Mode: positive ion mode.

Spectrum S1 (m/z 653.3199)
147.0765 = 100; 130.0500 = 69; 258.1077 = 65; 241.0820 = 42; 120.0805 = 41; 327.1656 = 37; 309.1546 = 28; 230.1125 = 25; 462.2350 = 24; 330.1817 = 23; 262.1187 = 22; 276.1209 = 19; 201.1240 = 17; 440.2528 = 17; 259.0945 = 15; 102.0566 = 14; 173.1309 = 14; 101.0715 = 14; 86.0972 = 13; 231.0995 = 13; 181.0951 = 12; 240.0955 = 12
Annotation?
Low-mass fragments fit 147.0765 C5H11N2O3+, 130.0500 C5H8NO3+, 120.0805 C8H10N+, 101.0715 C4H9N2O+, 86.0972 C5H12N+. Commonly read as 120.0805 (phenylalanine immonium), though other structures fit. tR 247 s.

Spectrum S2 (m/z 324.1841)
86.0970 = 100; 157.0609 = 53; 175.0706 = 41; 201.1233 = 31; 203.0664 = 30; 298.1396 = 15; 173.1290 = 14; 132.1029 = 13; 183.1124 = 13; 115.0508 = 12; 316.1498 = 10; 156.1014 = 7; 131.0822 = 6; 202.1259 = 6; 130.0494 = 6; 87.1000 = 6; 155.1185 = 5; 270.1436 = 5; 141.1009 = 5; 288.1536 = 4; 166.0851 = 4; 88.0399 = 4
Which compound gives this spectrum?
Low-mass fragments fit 155.1185 C8H15N2O+, 86.0970 C5H12N+. Commonly read as 86.0970 (leucine or isoleucine immonium), though other structures fit. tR 249 s.

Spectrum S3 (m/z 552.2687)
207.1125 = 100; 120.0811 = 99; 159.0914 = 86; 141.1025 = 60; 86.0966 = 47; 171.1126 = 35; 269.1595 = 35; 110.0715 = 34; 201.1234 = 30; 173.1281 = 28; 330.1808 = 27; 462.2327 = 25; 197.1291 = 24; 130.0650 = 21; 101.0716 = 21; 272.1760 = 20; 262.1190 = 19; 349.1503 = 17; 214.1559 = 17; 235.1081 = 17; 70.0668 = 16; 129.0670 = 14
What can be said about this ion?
Low-mass fragments fit 159.0914 C10H11N2+, 141.1025 C7H13N2O+, 130.0650 C9H8N+, 120.0811 C8H10N+, 101.0716 C4H9N2O+, 86.0966 C5H12N+. Commonly read as 159.0914 (tryptophan immonium), 130.0650 (indole methylene), 120.0811 (phenylalanine immonium), though other structures fit. tR 251 s.

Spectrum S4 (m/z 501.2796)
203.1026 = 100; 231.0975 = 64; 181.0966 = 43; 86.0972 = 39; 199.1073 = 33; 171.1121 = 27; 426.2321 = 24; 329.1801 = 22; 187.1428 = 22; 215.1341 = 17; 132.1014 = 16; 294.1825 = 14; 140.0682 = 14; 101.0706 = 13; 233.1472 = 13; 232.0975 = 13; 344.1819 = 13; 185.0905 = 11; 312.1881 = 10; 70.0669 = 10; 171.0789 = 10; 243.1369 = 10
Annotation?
Low-mass fragments fit 101.0706 C4H9N2O+, 86.0972 C5H12N+. Commonly read as 86.0972 (leucine or isoleucine immonium), though other structures fit. tR 252 s.

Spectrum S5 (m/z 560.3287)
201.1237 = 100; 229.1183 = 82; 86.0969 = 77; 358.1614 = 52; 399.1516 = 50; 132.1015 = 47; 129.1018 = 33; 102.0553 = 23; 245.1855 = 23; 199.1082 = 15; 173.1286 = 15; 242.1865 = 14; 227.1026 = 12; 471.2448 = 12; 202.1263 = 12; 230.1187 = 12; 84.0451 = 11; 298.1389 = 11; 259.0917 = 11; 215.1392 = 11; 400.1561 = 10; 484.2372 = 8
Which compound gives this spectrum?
Ion C25H46N5O9+, likely [M+H]+ of C25H45N5O9; structure open. tR 256 s.
Peak assignments: 471.2448: C21H35N4O8+; 399.1516: C18H25NO9+•; 358.1614: C15H24N3O7+; 298.1389: C13H20N3O5+; 259.0917: C10H15N2O6+; 245.1855: C12H25N2O3+; 242.1865: C12H24N3O2+; 229.1183: C10H17N2O4+; 227.1026: C10H15N2O4+; 215.1392: C10H19N2O3+; 201.1237: C9H17N2O3+; 199.1082: C9H15N2O3+; 173.1286: C8H17N2O2+; 132.1015: C6H14NO2+; 129.1018: C6H13N2O+; 102.0553: C4H8NO2+; 86.0969: C5H12N+; 84.0451: C4H6NO+

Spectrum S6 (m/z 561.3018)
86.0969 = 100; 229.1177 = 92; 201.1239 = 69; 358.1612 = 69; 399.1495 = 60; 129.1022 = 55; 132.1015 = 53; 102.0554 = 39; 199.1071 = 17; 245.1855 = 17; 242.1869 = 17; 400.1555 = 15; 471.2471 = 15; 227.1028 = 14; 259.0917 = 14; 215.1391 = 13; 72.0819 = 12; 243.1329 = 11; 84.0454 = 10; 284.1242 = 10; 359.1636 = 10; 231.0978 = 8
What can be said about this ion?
Low-mass fragments fit 129.1022 C6H13N2O+, 102.0554 C4H8NO2+, 86.0969 C5H12N+. Commonly read as 86.0969 (leucine or isoleucine immonium), though other structures fit. tR 257 s.

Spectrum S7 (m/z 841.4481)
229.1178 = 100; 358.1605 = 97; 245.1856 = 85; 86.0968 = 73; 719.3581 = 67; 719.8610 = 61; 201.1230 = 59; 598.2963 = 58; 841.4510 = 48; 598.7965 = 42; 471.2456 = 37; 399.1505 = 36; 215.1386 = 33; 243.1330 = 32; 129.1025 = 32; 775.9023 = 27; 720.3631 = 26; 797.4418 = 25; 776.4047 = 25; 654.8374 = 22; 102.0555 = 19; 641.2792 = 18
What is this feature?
Low-mass fragments fit 129.1025 C6H13N2O+, 102.0555 C4H8NO2+, 86.0968 C5H12N+. Commonly read as 86.0968 (leucine or isoleucine immonium), though other structures fit. tR 259 s.

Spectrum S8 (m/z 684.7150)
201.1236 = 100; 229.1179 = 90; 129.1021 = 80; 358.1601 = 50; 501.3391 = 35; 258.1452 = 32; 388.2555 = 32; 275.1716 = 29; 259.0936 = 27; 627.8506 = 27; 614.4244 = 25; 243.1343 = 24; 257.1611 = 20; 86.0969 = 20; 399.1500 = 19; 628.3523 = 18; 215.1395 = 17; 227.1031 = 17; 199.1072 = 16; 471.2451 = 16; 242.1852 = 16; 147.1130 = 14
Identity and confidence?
Low-mass fragments fit 147.1130 C6H15N2O2+, 129.1021 C6H13N2O+, 86.0969 C5H12N+. Commonly read as 86.0969 (leucine or isoleucine immonium), though other structures fit. tR 259 s.

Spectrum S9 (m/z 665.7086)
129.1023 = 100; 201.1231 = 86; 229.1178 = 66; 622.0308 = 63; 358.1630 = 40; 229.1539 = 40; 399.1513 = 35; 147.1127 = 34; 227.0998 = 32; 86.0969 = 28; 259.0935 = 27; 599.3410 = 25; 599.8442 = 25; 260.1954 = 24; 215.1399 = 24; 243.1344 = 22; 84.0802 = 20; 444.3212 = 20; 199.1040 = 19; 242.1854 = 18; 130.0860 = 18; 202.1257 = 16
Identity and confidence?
Low-mass fragments fit 147.1127 C6H15N2O2+, 129.1023 C6H13N2O+, 86.0969 C5H12N+, 84.0802 C5H10N+. Commonly read as 86.0969 (leucine or isoleucine immonium), 84.0802 (lysine or pipecolate immonium), though other structures fit. tR 259 s.

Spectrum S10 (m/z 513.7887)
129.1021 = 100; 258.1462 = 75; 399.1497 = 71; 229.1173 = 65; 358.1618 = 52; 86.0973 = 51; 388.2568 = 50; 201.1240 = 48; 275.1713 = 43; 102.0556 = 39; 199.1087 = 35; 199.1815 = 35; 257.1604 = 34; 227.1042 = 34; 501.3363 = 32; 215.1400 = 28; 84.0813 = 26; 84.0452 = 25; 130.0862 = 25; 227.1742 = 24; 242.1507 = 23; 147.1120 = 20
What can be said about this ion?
Low-mass fragments fit 147.1120 C6H15N2O2+, 130.0862 C6H12NO2+, 102.0556 C4H8NO2+, 84.0813 C5H10N+. Commonly read as 84.0813 (lysine or pipecolate immonium), though other structures fit. tR 260 s.

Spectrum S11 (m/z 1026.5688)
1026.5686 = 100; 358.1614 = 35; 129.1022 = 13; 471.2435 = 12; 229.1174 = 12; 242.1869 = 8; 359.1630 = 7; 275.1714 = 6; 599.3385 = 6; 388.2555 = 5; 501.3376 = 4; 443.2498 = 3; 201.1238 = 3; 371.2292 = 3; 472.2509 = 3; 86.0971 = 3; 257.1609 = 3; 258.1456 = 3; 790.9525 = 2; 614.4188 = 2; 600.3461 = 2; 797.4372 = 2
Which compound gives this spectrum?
Low-mass fragments fit 129.1022 C6H13N2O+, 86.0971 C5H12N+. tR 261 s.

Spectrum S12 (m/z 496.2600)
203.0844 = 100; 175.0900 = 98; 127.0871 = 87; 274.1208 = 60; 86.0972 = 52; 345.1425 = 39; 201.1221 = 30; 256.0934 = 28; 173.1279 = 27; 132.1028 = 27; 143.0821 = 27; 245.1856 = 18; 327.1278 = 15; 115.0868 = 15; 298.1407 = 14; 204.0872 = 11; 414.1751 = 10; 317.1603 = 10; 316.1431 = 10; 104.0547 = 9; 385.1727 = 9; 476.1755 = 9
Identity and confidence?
Low-mass fragments fit 127.0871 C6H11N2O+, 115.0868 C5H11N2O+, 86.0972 C5H12N+. Commonly read as 86.0972 (leucine or isoleucine immonium), though other structures fit. tR 262 s.

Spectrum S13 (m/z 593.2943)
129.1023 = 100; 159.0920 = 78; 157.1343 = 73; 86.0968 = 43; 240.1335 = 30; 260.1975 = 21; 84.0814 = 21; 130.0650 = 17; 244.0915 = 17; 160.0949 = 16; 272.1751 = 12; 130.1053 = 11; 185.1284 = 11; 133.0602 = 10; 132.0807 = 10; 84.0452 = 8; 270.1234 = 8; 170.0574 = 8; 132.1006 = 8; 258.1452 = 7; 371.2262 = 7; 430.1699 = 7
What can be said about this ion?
Low-mass fragments fit 159.0920 C10H11N2+, 157.1343 C8H17N2O+, 132.0807 C9H10N+, 130.0650 C9H8N+, 129.1023 C6H13N2O+, 86.0968 C5H12N+, 84.0814 C5H10N+, 84.0452 C4H6NO+. Commonly read as 159.0920 (tryptophan immonium), 130.0650 (indole methylene), 86.0968 (leucine or isoleucine immonium), though other structures fit. tR 263 s.

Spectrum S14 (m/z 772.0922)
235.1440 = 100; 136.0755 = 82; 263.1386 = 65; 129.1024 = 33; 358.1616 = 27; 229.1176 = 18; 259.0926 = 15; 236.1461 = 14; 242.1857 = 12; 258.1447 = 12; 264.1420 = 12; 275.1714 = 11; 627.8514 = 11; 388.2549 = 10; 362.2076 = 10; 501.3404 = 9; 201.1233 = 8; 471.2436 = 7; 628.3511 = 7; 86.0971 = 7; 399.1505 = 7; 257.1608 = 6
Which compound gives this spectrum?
Low-mass fragments fit 136.0755 C8H10NO+, 129.1024 C6H13N2O+, 86.0971 C5H12N+. Commonly read as 136.0755 (tyrosine immonium), though other structures fit. tR 267 s.

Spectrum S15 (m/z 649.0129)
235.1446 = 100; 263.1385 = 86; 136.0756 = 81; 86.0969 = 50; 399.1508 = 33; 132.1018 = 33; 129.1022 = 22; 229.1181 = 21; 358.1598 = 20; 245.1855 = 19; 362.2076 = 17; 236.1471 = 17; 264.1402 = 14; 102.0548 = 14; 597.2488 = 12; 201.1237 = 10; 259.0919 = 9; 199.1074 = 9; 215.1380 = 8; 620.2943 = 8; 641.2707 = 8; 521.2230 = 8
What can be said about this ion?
Low-mass fragments fit 136.0756 C8H10NO+, 132.1018 C6H14NO2+, 129.1022 C6H13N2O+, 102.0548 C4H8NO2+, 86.0969 C5H12N+. Commonly read as 136.0756 (tyrosine immonium), 86.0969 (leucine or isoleucine immonium), though other structures fit. tR 267 s.

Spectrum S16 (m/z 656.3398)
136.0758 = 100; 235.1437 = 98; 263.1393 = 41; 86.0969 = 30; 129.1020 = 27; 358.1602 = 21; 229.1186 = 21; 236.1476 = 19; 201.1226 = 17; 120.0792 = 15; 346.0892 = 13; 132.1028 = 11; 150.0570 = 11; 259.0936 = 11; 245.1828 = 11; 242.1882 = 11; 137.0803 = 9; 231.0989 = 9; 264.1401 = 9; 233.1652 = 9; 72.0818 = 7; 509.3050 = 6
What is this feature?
Ion C32H46N7O8+, likely [M+H]+ of C32H45N7O8; structure open. This scan alone may not settle the call. tR 267 s.
Structure candidates for C32H45N7O8 [M+H]+, most likely first: CC(C)CC(NC(=O)C(NC(=O)C(CCC(N)=O)NC(=O)C(Cc1c[nH]c2ccccc12)NC(=O)C1CCC(=O)N1)C(C)C)C(=O)O (in silico), p=7%; CCC(C)C(NC(=O)C(NC(=O)C(CCC(N)=O)NC(=O)C(Cc1c[nH]c2ccccc12)NC(=O)C1CCC(=O)N1)C(C)C)C(=O)O (in silico), p=4%; other, p=89%
Peak assignments: 346.0892: C13H12N7O5+; 263.1393: C14H19N2O3+; 235.1437: C13H19N2O2+; 233.1652: C14H21N2O+; 231.0989: C10H11N6O+; 201.1226: C9H17N2O3+; 136.0758: C8H10NO+; 132.1028: C6H14NO2+; 129.1020: C6H13N2O+; 86.0969: C5H12N+

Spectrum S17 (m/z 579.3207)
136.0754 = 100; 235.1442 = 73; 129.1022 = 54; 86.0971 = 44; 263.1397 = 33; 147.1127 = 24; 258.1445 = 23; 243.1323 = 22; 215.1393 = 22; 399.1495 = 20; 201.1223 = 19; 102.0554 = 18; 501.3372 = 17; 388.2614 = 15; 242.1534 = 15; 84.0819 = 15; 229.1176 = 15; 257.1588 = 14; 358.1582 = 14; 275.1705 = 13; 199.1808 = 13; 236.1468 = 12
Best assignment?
Low-mass fragments fit 147.1127 C6H15N2O2+, 129.1022 C6H13N2O+, 102.0554 C4H8NO2+, 86.0971 C5H12N+. Commonly read as 86.0971 (leucine or isoleucine immonium), though other structures fit. tR 268 s.

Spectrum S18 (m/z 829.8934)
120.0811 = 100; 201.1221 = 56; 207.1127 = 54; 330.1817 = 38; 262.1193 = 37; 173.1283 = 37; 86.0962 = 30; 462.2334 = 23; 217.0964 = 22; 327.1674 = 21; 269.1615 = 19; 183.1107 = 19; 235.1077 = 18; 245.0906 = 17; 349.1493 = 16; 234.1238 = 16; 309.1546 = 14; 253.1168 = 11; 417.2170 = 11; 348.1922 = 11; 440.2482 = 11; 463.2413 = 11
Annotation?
Low-mass fragments fit 120.0811 C8H10N+, 86.0962 C5H12N+. Commonly read as 120.0811 (phenylalanine immonium), 86.0962 (leucine or isoleucine immonium), though other structures fit. tR 269 s.

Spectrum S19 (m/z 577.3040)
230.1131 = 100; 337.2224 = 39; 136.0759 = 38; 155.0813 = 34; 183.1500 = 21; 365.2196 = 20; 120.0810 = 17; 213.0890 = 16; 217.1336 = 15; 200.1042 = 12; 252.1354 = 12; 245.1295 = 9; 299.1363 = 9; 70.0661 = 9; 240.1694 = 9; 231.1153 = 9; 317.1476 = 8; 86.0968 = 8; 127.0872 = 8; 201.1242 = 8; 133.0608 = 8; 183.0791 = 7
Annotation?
Low-mass fragments fit 155.0813 C7H11N2O2+, 136.0759 C8H10NO+, 127.0872 C6H11N2O+, 120.0810 C8H10N+, 86.0968 C5H12N+. Commonly read as 136.0759 (tyrosine immonium), 120.0810 (phenylalanine immonium), though other structures fit. tR 270 s.

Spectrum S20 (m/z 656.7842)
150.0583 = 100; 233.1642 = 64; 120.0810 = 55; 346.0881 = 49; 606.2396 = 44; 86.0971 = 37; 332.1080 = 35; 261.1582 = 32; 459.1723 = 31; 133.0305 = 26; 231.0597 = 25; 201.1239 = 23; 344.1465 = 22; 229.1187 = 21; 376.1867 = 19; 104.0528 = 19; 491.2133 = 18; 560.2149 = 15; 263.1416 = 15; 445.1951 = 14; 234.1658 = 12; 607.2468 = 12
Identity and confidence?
Low-mass fragments fit 120.0810 C8H10N+, 86.0971 C5H12N+. Commonly read as 120.0810 (phenylalanine immonium), 86.0971 (leucine or isoleucine immonium), though other structures fit. tR 270 s.

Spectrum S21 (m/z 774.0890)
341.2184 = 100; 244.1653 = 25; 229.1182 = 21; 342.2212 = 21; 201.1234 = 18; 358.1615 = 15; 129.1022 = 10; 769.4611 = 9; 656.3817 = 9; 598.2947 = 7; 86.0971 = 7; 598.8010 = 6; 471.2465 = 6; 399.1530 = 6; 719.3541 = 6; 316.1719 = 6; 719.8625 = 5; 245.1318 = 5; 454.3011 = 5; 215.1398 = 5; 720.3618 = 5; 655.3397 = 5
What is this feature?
Low-mass fragments fit 129.1022 C6H13N2O+, 86.0971 C5H12N+. tR 272 s.

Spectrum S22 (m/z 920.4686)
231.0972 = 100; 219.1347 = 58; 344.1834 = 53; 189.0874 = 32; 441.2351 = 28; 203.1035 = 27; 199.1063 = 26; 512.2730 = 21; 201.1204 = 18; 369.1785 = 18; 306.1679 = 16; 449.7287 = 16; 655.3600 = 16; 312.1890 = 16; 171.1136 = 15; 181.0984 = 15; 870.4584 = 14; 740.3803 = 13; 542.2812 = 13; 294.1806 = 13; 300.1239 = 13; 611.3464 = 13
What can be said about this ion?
Likely Rhodopsin Epitope Tag, CC(NC(=O)C1CCCN1C(=O)C(C)NC(=O)C(NC(=O)C(CCC(N)=O)NC(=O)C(CO)NC(=O)C(NC(=O)C(CCC(=O)O)NC(=O)C(N)C(C)O)C(C)O)C(C)C)C(=O)O or a close isomer (C37H62N10O16, [M+NH4]+). tR 273 s.
Structure candidates for C37H62N10O16 [M+NH4]+, most likely first: Rhodopsin Epitope Tag, CC(NC(=O)C1CCCN1C(=O)C(C)NC(=O)C(NC(=O)C(CCC(N)=O)NC(=O)C(CO)NC(=O)C(NC(=O)C(CCC(=O)O)NC(=O)C(N)C(C)O)C(C)O)C(C)C)C(=O)O, p=47%; other, p=53%
Peak assignments: 344.1834: C16H22N7O2+; 306.1679: C13H20N7O2+; 294.1806: C15H24N3O3+; 231.0972: C9H15N2O5+; 199.1063: C7H13N5O2+•; 171.1136: C8H15N2O2+

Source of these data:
Source given for the study: food metagenome
MS platform: maXis
Study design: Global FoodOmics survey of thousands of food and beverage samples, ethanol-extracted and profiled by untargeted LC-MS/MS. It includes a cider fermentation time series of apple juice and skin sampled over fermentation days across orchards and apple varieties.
Sample: material: food; extract: ethanol-water; method: C18 reverse phase, positive ESI, maXis Impact HD
Title: GFOP - Food - Plate1-26;28
Repository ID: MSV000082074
